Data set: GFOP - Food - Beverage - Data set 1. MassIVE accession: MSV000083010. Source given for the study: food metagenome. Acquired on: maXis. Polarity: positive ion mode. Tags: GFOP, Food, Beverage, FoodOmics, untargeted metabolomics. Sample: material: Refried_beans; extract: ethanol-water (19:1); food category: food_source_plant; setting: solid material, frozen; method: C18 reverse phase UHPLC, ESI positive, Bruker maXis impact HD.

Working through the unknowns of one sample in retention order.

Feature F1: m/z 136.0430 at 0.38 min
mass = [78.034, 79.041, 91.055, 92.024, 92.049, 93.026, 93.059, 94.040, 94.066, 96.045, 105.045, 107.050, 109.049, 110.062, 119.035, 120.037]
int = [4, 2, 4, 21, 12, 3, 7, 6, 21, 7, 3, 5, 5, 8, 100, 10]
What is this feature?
Formula: undetermined. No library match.

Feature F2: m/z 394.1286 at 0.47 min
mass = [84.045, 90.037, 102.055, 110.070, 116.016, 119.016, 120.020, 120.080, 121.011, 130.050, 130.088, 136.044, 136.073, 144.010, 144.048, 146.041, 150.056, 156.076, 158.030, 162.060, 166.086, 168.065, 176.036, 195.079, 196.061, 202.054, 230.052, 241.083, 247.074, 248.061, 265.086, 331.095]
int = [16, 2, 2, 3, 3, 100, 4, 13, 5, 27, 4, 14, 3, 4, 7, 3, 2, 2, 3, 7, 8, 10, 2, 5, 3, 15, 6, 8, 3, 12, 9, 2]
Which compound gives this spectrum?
[M+H]+ of C14H23N3O8S, probably CSCC(NC(=O)CCC(NC(=O)CCC(N)C(=O)O)C(=O)O)C(=O)O.
Peak formulas, by exact mass: 84.045 = C4H6NO+ | 119.016 = C4H7O2S+ (*C(CSC)C(=O)O) | 120.080 = C8H10N+ | 121.011 = C7H5S+ | 130.050 = C5H8NO3+ (*C(=O)CCC(N)C(=O)O) | 136.044 = C4H10NO2S+ (*NC(CSC)C(=O)O) | 144.048 = C6H10NOS+ | 166.086 = C9H12NO2+ | 168.065 = C8H10NO3+ | 241.083 = C10H13N2O5+ | 248.061 = C12H12N2O2S+• | 265.086 = C9H17N2O5S+ (*NC(CCC(=O)NC(CSC)C(=O)O)C(=O)O)
Structure candidates for C14H23N3O8S [M+H]+, most likely first: CSCC(NC(=O)CCC(NC(=O)CCC(N)C(=O)O)C(=O)O)C(=O)O (0.74) | none of these (0.26)

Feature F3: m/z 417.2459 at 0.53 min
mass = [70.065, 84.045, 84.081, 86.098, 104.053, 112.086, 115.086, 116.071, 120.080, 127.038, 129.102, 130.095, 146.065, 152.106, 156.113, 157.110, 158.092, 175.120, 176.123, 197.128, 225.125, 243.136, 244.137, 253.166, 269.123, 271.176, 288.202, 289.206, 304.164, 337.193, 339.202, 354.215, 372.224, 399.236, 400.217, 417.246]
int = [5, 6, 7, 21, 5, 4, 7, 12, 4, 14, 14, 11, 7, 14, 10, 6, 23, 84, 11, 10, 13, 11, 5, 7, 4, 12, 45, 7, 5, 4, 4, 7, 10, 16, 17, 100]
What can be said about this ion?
Likely formula C17H32N6O6 ([M+H]+, ion C17H33N6O6+). A better scan would help confirm this.
Peak formulas, by exact mass: 70.065 = C4H8N+ | 84.045 = C4H6NO+ | 84.081 = C5H10N+ | 112.086 = C5H10N3+ | 115.086 = C5H11N2O+ | 116.071 = C5H10NO2+ | 120.080 = C8H10N+ | 127.038 = C4H5N3O2+• | 129.102 = C6H13N2O+ | 152.106 = C9H14NO+ | 156.113 = C7H14N3O+ | 158.092 = C6H12N3O2+ | 197.128 = C10H17N2O2+ | 243.136 = C14H17N3O+• | 253.166 = C12H21N4O2+ | 271.176 = C12H23N4O3+ | 339.202 = C16H27N4O4+ | 354.215 = C16H28N5O4+ | 372.224 = C16H30N5O5+ | 399.236 = C17H31N6O5+ | 417.246 = precursor
Structure candidates for C17H32N6O6 [M+H]+, most likely first: Arg-Glu-Ile, CCC(C)C(NC(=O)C(CCC(=O)O)NC(=O)C(N)CCCN=C(N)N)C(=O)O (0.13) | Arg-Glu-Leu, CC(C)CC(NC(=O)C(CCC(=O)O)NC(=O)C(N)CCCN=C(N)N)C(=O)O (0.08) | none of these (0.79)

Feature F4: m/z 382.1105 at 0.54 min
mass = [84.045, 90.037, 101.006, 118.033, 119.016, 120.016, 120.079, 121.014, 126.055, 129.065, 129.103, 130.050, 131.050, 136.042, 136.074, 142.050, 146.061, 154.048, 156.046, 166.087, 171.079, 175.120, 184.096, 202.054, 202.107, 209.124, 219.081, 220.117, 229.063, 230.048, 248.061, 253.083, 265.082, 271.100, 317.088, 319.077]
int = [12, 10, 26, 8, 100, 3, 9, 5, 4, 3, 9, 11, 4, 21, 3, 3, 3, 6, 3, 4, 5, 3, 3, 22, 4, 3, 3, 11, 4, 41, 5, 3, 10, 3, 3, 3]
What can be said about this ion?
Likely formula C13H23N3O6S2 ([M+H]+, ion C13H24N3O6S2+). Likely class: Carboxylic acids and derivatives.
Peak formulas, by exact mass: 84.045 = C4H6NO+ | 90.037 = C3H8NS+ | 101.006 = C4H5OS+ | 118.033 = C4H8NOS+ | 119.016 = C4H7O2S+ | 121.014 = C4H9S2+ | 126.055 = C6H8NO2+ | 129.103 = C6H13N2O+ | 130.050 = C5H8NO3+ | 136.042 = C4H10NO2S+ | 166.087 = C9H12NO2+ | 202.054 = C8H12NO3S+ | 220.117 = C9H18NO5+ | 230.048 = C9H12NO4S+
Structure candidates for C13H23N3O6S2 [M+H]+, most likely first: CSCC(N)C(=O)NC(CCC(=O)NC(CSC)C(=O)O)C(=O)O (in silico) (0.10) | none of these (0.90)

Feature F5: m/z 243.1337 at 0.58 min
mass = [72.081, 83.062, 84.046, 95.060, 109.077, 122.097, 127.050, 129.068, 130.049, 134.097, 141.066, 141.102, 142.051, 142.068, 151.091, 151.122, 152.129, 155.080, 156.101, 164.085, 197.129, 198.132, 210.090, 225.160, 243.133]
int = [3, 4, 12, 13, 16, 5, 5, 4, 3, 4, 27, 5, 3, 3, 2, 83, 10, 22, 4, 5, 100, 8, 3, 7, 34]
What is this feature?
Best ion formula, uncertain: C11H19N2O4+. A better scan would help confirm this.
Peak formulas, by exact mass: 95.060 = C5H7N2+ | 109.077 = C6H9N2+ | 122.097 = C8H12N+ | 127.050 = C5H7N2O2+ | 134.097 = C9H12N+ | 141.066 = C6H9N2O2+ | 141.102 = C7H13N2O+ | 151.122 = C9H15N2+ | 197.129 = C10H17N2O2+ | 243.133 = precursor

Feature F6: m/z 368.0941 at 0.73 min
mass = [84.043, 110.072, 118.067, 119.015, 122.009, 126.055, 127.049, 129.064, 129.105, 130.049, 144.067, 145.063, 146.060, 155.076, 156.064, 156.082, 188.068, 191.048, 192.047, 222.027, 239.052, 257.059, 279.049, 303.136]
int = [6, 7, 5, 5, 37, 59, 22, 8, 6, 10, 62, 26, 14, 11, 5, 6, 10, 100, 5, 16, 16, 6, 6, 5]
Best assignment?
Mass differences fit C5H7NO3 to 239.052. By mass alone: 126.055 C6H8NO2+. Formula: undetermined. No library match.

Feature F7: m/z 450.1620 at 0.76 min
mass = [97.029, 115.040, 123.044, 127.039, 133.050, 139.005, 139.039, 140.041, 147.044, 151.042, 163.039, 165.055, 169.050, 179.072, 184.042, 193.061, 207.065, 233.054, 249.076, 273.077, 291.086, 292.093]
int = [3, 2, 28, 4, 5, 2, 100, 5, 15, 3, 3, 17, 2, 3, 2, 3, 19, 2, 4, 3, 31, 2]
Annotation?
Likely formula C18H24O12 ([M+NH4]+, ion C18H28NO12+). A better scan would help confirm this.
Peak formulas, by exact mass: 123.044 = C7H7O2+ | 127.039 = C6H7O3+ | 133.050 = C5H9O4+ | 139.039 = C7H7O3+ | 147.044 = C9H7O2+ | 165.055 = C9H9O3+ | 207.065 = C11H11O4+ | 291.086 = C15H15O6+

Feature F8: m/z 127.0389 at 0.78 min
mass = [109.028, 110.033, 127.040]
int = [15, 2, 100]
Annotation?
Composition C6H7O3+; not identified further. A better scan would help confirm this.
Peak formulas, by exact mass: 109.028 = C6H5O2+ | 127.040 = precursor

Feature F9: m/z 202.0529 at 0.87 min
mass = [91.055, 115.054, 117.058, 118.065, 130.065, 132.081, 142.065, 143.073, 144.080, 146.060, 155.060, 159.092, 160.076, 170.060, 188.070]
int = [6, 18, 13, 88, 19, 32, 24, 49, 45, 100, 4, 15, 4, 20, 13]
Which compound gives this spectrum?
By mass alone: 91.055 C7H7+. Formula: undetermined. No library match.

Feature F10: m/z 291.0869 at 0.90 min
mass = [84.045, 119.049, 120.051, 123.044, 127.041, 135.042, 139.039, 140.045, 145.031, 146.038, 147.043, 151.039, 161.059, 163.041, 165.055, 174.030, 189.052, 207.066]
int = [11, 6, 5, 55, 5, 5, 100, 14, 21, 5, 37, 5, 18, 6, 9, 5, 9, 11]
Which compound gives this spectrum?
Composition C15H15O6+; not identified further. A better scan would help confirm this.
Peak formulas, by exact mass: 119.049 = C8H7O+ | 123.044 = C7H7O2+ | 139.039 = C7H7O3+ | 147.043 = C9H7O2+ | 151.039 = C8H7O3+ | 161.059 = C10H9O2+ | 165.055 = C9H9O3+

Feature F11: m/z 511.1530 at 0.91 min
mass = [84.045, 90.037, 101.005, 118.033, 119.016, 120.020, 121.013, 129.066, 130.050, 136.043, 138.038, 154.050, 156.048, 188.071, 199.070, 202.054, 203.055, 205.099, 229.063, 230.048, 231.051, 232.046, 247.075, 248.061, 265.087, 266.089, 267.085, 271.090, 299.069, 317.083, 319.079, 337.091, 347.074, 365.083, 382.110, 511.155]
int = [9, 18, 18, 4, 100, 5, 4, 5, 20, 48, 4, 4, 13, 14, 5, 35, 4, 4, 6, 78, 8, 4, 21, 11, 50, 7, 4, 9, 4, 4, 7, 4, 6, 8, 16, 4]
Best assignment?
Likely formula C18H30N4O9S2 ([M+H]+, ion C18H31N4O9S2+).
Peak formulas, by exact mass: 84.045 = C4H6NO+ | 90.037 = C3H8NS+ | 101.005 = C4H5OS+ | 119.016 = C4H7O2S+ | 121.013 = C3H5O5+ | 129.066 = C5H9N2O2+ | 130.050 = C5H8NO3+ | 136.043 = C4H10NO2S+ | 154.050 = C7H8NO3+ | 156.048 = C7H10NOS+ | 188.071 = C11H10NO2+ | 202.054 = C8H12NO3S+ | 230.048 = C9H12NO4S+ | 248.061 = C12H12N2O2S+• | 319.079 = C12H19N2O4S2+ | 337.091 = C16H17O8+ | 347.074 = C13H19N2O5S2+ | 365.083 = C13H21N2O6S2+ | 382.110 = C13H24N3O6S2+ | 511.155 = precursor
Structure candidates for C18H30N4O9S2 [M+H]+, most likely first: CSCC(NC(=O)CCC(NC(=O)C(CSC)NC(=O)CCC(N)C(=O)O)C(=O)O)C(=O)O (in silico) (0.20) | none of these (0.80)

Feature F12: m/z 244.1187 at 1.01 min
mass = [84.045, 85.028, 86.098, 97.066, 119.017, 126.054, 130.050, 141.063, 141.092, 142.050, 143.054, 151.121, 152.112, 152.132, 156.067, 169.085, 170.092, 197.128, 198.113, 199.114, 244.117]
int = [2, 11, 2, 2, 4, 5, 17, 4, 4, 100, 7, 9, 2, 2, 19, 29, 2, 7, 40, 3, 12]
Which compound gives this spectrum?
Best ion formula, uncertain: C11H18NO5+. Another ion of the same compound would help confirm this.
Peak formulas, by exact mass: 85.028 = C4H5O2+ | 126.054 = C6H8NO2+ | 130.050 = C5H8NO3+ | 142.050 = C6H8NO3+ | 198.113 = C10H16NO3+ | 244.117 = precursor

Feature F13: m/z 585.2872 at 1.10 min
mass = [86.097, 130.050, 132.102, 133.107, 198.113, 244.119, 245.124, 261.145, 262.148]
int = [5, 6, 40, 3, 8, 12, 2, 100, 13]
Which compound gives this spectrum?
By mass alone: 132.102 C6H14NO2+, 130.050 C5H8NO3+. Formula: undetermined. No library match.

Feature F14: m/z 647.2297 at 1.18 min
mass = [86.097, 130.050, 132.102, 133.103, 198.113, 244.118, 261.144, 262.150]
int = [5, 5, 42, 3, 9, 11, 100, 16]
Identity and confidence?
By mass alone: 132.102 C6H14NO2+, 130.050 C5H8NO3+, 86.097 C5H12N+. Formula: undetermined. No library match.

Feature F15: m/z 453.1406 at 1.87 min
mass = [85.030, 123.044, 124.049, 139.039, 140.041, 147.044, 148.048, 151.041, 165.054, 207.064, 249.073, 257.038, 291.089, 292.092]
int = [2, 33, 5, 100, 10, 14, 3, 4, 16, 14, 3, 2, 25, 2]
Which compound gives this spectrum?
Tentatively Catechin 7-O-glucopyranoside, OCC1OC(Oc2cc(O)c3c(c2)OC(c2ccc(O)c(O)c2)C(O)C3)C(O)C(O)C1O or a related isomer (C21H24O11, [M+H]+). Likely class: Flavonoids.
Peak formulas, by exact mass: 123.044 = C7H7O2+ | 139.039 = C7H7O3+ | 147.044 = C9H7O2+ | 165.054 = C9H9O3+
Structure candidates for C21H24O11 [M+H]+, most likely first: Catechin 7-O-glucopyranoside, OCC1OC(Oc2cc(O)c3c(c2)OC(c2ccc(O)c(O)c2)C(O)C3)C(O)C(O)C1O (0.48) | Catechin-5-O-glucoside, OCC1OC(Oc2cc(O)cc3c2CC(O)C(c2ccc(O)c(O)c2)O3)C(O)C(O)C1O (0.17) | Catechin 4'-O-glucopyranoside, OCC1OC(Oc2ccc(C3Oc4cc(O)cc(O)c4CC3O)cc2O)C(O)C(O)C1O (0.07) | Catechin 3'-glucoside, OCC1OC(Oc2cc(C3Oc4cc(O)cc(O)c4CC3O)ccc2O)C(O)C(O)C1O (0.05) | none of these (0.23)

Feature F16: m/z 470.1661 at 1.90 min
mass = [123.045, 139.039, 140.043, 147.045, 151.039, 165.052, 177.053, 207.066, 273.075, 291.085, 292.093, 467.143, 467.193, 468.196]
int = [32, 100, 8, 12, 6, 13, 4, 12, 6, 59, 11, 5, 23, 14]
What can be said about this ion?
Tentatively Catechin 7-O-glucopyranoside, OCC1OC(Oc2cc(O)c3c(c2)OC(c2ccc(O)c(O)c2)C(O)C3)C(O)C(O)C1O or a related isomer (C21H24O11, [M+NH4]+). Likely class: Flavonoids.
Peak formulas, by exact mass: 123.045 = C7H7O2+ | 139.039 = C7H7O3+ | 147.045 = C9H7O2+ | 151.039 = C8H7O3+ | 273.075 = C15H13O5+ | 291.085 = C15H15O6+ | 292.093 = C15H16O6+•
Structure candidates for C21H24O11 [M+NH4]+, most likely first: Catechin 7-O-glucopyranoside, OCC1OC(Oc2cc(O)c3c(c2)OC(c2ccc(O)c(O)c2)C(O)C3)C(O)C(O)C1O (0.22) | Catechin 3-O-glucose, OCC1OC(OC2Cc3c(O)cc(O)cc3OC2c2ccc(O)c(O)c2)C(O)C(O)C1O (0.11) | Catechin-5-O-glucoside, OCC1OC(Oc2cc(O)cc3c2CC(O)C(c2ccc(O)c(O)c2)O3)C(O)C(O)C1O (0.10) | Catechin 3'-glucoside, OCC1OC(Oc2cc(C3Oc4cc(O)cc(O)c4CC3O)ccc2O)C(O)C(O)C1O (0.04) | Catechin 4'-O-glucopyranoside, OCC1OC(Oc2ccc(C3Oc4cc(O)cc(O)c4CC3O)cc2O)C(O)C(O)C1O (0.04) | none of these (0.49)
